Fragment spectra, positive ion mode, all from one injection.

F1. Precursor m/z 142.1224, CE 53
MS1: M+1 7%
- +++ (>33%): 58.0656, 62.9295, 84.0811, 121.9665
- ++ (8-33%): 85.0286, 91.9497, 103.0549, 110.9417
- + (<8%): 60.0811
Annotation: Composition C8H16NO+; not identified further. Much of the strong signal is not assigned to this ion. RT 448 s.

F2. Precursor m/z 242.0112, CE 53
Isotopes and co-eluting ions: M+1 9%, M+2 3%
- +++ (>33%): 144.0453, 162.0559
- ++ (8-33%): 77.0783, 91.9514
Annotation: Tentative composition C9H8NO5S+. (p = 0.88). RT 352 s.
Peak formulas, by exact mass: 144.0453 C9H6NO+ (loss of H2O4S) | 162.0559 C9H8NO2+ (loss of SO3)

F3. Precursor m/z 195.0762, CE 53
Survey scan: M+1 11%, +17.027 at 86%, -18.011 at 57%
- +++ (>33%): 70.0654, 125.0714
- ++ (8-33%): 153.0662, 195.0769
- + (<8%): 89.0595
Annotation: [M+H-H2O]+ of C9H12N2O4; a weak lead is O=C(O)CC1NC(=O)C2CCCN2C1=O or something close to it. (p = 0.61). RT 147 s.
Candidates for C9H12N2O4 [M+H-H2O]+, with the chance of each: O=C(O)CC1NC(=O)C2CCCN2C1=O: 0.61 | not listed: 0.39
Peak formulas, by exact mass: 70.0654 C4H8N+ | 125.0714 C6H9N2O+ (loss of C3H2O2) | 153.0662 C7H9N2O2+ (loss of C2H2O) | 195.0769 C9H11N2O3+ (precursor)

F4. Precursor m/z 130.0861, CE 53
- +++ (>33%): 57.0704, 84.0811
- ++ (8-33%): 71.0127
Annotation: Ion C6H12NO2+, likely [M+H]+ of C6H11NO2; structure open. Likely class: Carboxylic acids and derivatives. (p = 0.87) The spectrum may be mixed. RT 912 s.
Peak formulas, by exact mass: 57.0704 C4H9+ (loss of C2H3NO2) | 71.0127 C3H3O2+ (loss of C3H9N) | 84.0811 C5H10N+ (loss of CH2O2)

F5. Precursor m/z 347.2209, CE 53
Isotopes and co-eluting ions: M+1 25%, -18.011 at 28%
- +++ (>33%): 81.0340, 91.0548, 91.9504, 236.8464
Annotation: Tentative composition C21H31O4+. Much of the strong signal is not assigned to this ion. RT 63 s.

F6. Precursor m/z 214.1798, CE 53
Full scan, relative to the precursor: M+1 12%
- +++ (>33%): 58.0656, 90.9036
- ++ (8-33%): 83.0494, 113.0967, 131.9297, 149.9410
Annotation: Tentative composition C12H24NO2+. Much of the strong signal is not assigned to this ion. RT 312 s.

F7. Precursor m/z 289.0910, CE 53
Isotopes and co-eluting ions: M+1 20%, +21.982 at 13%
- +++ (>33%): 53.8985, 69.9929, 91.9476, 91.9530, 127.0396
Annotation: Tentative composition C12H17O8+. Much of the strong signal is not assigned to this ion. RT 170 s.

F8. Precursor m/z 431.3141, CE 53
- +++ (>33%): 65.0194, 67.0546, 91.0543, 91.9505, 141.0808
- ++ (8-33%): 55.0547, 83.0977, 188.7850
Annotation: Composition C27H43O4+; not identified further. A better scan would help confirm this. Much of the strong signal is not assigned to this ion. The spectrum may be mixed. RT 63 s.

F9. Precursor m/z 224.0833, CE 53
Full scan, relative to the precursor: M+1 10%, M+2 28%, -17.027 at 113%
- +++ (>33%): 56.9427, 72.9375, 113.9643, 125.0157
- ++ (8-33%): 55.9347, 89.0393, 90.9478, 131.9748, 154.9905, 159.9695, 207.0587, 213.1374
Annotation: Losses from the precursor: NH3 to 207.0587. RT 299 s.

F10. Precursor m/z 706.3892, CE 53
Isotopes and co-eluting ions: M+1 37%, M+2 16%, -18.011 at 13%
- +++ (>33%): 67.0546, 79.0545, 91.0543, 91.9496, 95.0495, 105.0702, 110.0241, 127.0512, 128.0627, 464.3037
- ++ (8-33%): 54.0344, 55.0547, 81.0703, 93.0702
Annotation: Formula candidates: C36H56N3O11+ (score 0.19, explains 94%). RT 118 s.

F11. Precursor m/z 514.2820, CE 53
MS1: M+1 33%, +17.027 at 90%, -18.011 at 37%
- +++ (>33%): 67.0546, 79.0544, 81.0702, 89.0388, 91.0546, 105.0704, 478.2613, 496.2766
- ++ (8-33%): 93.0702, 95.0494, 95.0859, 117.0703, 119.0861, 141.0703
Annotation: Tentative composition C26H44NO7S+. This spectrum alone may not be enough to confirm it. (p = 0.65). RT 398 s.
Peak formulas, by exact mass: 67.0546 C5H7+ | 79.0544 C6H7+ | 81.0702 C6H9+ | 89.0388 C7H5+ | 91.0546 C7H7+ | 93.0702 C7H9+ | 95.0494 C6H7O+ | 95.0859 C7H11+ | 105.0704 C8H9+ | 117.0703 C9H9+ | 119.0861 C9H11+ | 141.0703 C11H9+

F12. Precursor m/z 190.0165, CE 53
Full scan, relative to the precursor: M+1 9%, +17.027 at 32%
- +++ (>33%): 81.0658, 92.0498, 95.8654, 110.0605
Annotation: Ion C6H8NO4S+, likely [M+H]+ of C6H7NO4S; structure open. (p = 0.81). RT 148 s.
Candidates for C6H7NO4S [M+H]+, with the chance of each: Cc1ccc(OS(=O)(=O)O)cn1 (in silico): 0.09 | 2-Aminophenyl sulfate, Nc1ccccc1OS(=O)(=O)O: 0.08 | 4-aminophenyl hydrogen sulfate, Nc1ccc(OS(=O)(=O)O)cc1: 0.06 | not listed: 0.77
Peak formulas, by exact mass: 92.0498 C6H6N+ (loss of H2O4S) | 110.0605 C6H8NO+ (loss of SO3)

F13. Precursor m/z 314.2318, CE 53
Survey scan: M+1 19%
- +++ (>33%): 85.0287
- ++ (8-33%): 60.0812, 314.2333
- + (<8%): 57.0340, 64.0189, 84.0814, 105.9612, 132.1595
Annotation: Composition C17H32NO4+; not identified further. Likely class: Fatty Acyls. (p = 1.00). RT 382 s.
Peak formulas, by exact mass: 57.0340 C3H5O+ | 60.0812 C3H10N+ | 64.0189 C4H2N+ | 84.0814 C5H10N+ | 85.0287 C4H5O2+ | 314.2333 C17H32NO4+ (precursor)

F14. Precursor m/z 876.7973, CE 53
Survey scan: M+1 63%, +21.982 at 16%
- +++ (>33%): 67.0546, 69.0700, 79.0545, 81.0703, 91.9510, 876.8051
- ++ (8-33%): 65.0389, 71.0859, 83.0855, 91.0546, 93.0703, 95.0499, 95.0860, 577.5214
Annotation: Unassigned. RT 68 s.

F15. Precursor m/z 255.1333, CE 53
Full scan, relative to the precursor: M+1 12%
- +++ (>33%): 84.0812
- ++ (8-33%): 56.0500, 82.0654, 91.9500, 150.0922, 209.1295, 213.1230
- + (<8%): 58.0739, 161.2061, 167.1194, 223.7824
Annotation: Ion C12H19N2O4+, likely [M+H]+ of C12H18N2O4; structure open. (p = 0.83). RT 167 s.
Candidates for C12H18N2O4 [M+H]+, with the chance of each: 2-acetamido-6-(5-oxo-2H-pyrrol-1-yl)hexanoic acid, CC(=O)NC(CCCCN1CC=CC1=O)C(=O)O: 0.43 | Pyridosine, Cc1cc(=O)c(O)cn1CCCCC(N)C(=O)O: 0.07 | CC#CC(=O)NCCCCC(NC(C)=O)C(=O)O (in silico): 0.04 | not listed: 0.46
Peak formulas, by exact mass: 56.0500 C3H6N+ | 82.0654 C5H8N+ | 84.0812 C5H10N+ | 150.0922 C9H12NO+ | 167.1194 C9H15N2O+ (loss of C3H4O3) | 209.1295 C11H17N2O2+ (loss of CH2O2)

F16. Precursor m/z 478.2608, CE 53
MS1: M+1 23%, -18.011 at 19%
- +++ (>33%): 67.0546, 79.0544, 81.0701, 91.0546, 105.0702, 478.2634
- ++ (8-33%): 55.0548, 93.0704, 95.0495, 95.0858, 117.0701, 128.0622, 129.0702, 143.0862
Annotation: Formula candidates: C26H40NO5S+ (score 0.83, explains 100%). If C26H40NO5S+: assigned ions: 143.0862 C11H11+, 129.0702 C10H9+, 117.0701 C9H9+, 105.0702 C8H9+, 95.0858 C7H11+, 95.0495 C6H7O+, 93.0704 C7H9+, 91.0546 C7H7+, 81.0701 C6H9+, 79.0544 C6H7+, 67.0546 C5H7+, 55.0548 C4H7+. RT 355 s.

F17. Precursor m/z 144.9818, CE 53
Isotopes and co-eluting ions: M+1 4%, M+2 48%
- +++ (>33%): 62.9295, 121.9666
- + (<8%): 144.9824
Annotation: Likely inorganic or metal-containing ion. (p = 0.80). RT 398 s.

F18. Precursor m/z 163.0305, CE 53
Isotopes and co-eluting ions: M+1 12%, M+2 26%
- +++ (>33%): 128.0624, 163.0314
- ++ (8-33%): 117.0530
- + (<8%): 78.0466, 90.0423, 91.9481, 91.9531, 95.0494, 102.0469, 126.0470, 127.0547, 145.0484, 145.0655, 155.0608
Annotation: Tentative composition C10H8Cl+. This spectrum alone may not be enough to confirm it. (p = 0.83). RT 121 s.
Candidates for C10H7Cl [M+H]+, with the chance of each: 1-Chloronaphthalene, Clc1cccc2ccccc12: 0.30 | 2-Chloronaphthalene, Clc1ccc2ccccc2c1: 0.07 | not listed: 0.63
Peak formulas, by exact mass: 127.0547 C10H7+ (loss of HCl) | 128.0624 C10H8+• | 163.0314 C10H8Cl+ (precursor)

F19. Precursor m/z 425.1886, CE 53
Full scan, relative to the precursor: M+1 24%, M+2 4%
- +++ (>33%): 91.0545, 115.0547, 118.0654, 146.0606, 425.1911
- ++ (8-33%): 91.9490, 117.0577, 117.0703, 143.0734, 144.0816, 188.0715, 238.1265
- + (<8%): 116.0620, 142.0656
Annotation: Tentative composition C24H29N2O3S+. (p = 0.55). RT 411 s.
Peak formulas, by exact mass: 91.0545 C7H7+ | 115.0547 C9H7+ | 117.0703 C9H9+ | 118.0654 C8H8N+ | 142.0656 C10H8N+ | 143.0734 C10H9N+• | 144.0816 C10H10N+ | 146.0606 C9H8NO+ | 188.0715 C11H10NO2+ | 238.1265 C13H20NOS+ | 425.1911 C24H29N2O3S+ (precursor)

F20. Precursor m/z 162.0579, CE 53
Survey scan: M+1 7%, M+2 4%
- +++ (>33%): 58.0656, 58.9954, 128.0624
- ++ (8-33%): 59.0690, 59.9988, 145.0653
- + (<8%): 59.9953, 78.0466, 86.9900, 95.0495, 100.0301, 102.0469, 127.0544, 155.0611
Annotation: Ion C6H12NO2S+, likely [M+H]+ of C6H11NO2S; structure open. Much of the strong signal is not assigned to this ion. RT 180 s.

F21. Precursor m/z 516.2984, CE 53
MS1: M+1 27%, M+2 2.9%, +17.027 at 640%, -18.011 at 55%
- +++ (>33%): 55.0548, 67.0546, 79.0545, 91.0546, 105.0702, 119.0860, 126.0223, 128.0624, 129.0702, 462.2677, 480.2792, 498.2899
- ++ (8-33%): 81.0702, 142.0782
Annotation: [M+H]+ of C26H45NO7S; a weak lead is taurohyocholic acid, CC(CCC(=O)NCCS(=O)(=O)O)C1CCC2C3C(O)C(O)C4CC(O)CCC4(C)C3CCC12C or something close to it. (p = 0.60). RT 414 s.
Peak formulas, by exact mass: 55.0548 C4H7+ | 67.0546 C5H7+ | 79.0545 C6H7+ | 81.0702 C6H9+ | 91.0546 C7H7+ | 105.0702 C8H9+ | 119.0860 C9H11+ | 126.0223 C2H8NO3S+ | 128.0624 C10H8+• | 129.0702 C10H9+ | 142.0782 C11H10+• | 462.2677 C26H40NO4S+ (loss of 3 H2O) | 480.2792 C26H42NO5S+ (loss of 2 H2O) | 498.2899 C26H44NO6S+ (loss of H2O)

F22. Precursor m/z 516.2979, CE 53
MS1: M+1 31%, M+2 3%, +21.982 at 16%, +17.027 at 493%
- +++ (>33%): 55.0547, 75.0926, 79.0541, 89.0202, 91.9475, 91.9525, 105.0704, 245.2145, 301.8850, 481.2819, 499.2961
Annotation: Tentative composition C26H46NO7S+. Another ion of the same compound would help confirm this. RT 342 s.

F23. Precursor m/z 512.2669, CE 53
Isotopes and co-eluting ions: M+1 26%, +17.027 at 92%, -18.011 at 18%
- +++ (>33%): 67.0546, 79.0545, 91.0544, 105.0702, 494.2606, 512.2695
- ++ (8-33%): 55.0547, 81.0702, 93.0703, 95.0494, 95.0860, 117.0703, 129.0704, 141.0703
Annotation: Tentative composition C26H42NO7S+. (p = 0.62). RT 210 s.
Peak formulas, by exact mass: 55.0547 C4H7+ | 67.0546 C5H7+ | 79.0545 C6H7+ | 81.0702 C6H9+ | 91.0544 C7H7+ | 93.0703 C7H9+ | 95.0494 C6H7O+ | 95.0860 C7H11+ | 105.0702 C8H9+ | 117.0703 C9H9+ | 129.0704 C10H9+ | 141.0703 C11H9+ | 494.2606 C26H40NO6S+ (loss of H2O) | 512.2695 C26H42NO7S+ (precursor)

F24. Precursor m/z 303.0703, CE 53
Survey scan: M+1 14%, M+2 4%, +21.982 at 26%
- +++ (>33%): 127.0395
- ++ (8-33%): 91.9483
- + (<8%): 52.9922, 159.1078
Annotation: Tentative composition C12H15O9+. (p = 0.53). RT 408 s.
Candidates for C12H14O9 [M+H]+, with the chance of each: O=C(O)C1OC(Oc2cc(O)cc(O)c2)C(O)C(O)C1O: 0.35 | not listed: 0.65
Peak formulas, by exact mass: 127.0395 C6H7O3+

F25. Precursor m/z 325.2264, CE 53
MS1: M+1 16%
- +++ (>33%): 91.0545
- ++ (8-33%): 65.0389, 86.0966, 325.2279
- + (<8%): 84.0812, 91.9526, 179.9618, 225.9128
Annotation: Likely Denatonium, CC[N+](CC)(CC(=O)Nc1c(C)cccc1C)Cc1ccccc1 (C21H29N2O, [M]+). Likely class: Carboxylic acids and derivatives. (p = 0.86). RT 220 s.
Candidates for C21H29N2O [M]+, with the chance of each: Denatonium, CC[N+](CC)(CC(=O)Nc1c(C)cccc1C)Cc1ccccc1: 0.86 | not listed: 0.14
Peak formulas, by exact mass: 65.0389 C5H5+ | 84.0812 C5H10N+ | 86.0966 C5H12N+ | 91.0545 C7H7+ benzyl/tropylium | 325.2279 C21H29N2O+ (precursor)

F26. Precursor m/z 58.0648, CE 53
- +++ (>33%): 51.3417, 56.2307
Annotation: Tentative composition C3H8N+. May be an in-source fragment. Much of the strong signal is not assigned to this ion. RT 661 s.

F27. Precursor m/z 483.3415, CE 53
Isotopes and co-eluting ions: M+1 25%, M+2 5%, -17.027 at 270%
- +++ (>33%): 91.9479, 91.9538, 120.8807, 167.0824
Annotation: Tentative composition C26H47N2O6+. Another ion of the same compound would help confirm this. Much of the strong signal is not assigned to this ion. RT 134 s.

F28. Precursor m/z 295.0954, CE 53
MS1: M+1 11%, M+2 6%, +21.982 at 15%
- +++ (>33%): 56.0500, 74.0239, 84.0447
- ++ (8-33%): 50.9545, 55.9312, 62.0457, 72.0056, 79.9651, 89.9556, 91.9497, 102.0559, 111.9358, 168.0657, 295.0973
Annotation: Formula candidates: C10H19N2O6S+ (score 0.23, explains 50%). RT 793 s.

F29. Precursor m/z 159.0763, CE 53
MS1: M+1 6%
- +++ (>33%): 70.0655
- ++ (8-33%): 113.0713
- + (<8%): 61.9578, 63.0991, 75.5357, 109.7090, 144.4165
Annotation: Composition C6H11N2O3+; not identified further. Likely class: Carboxylic acids and derivatives. May be an in-source fragment. (p = 0.99). RT 404 s.
Peak formulas, by exact mass: 70.0655 C4H8N+ (loss of C2H3NO3) | 113.0713 C5H9N2O+ (loss of CH2O2)

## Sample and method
Source: Rattus norvegicus
MS platform: Thermo Q Exactive Orbitrap
Time: 3 weeks treatment
Health: control (group housed)
Dose: 15 mg/kg/day
Treatment: fluoxetine
Material: serum
Sample: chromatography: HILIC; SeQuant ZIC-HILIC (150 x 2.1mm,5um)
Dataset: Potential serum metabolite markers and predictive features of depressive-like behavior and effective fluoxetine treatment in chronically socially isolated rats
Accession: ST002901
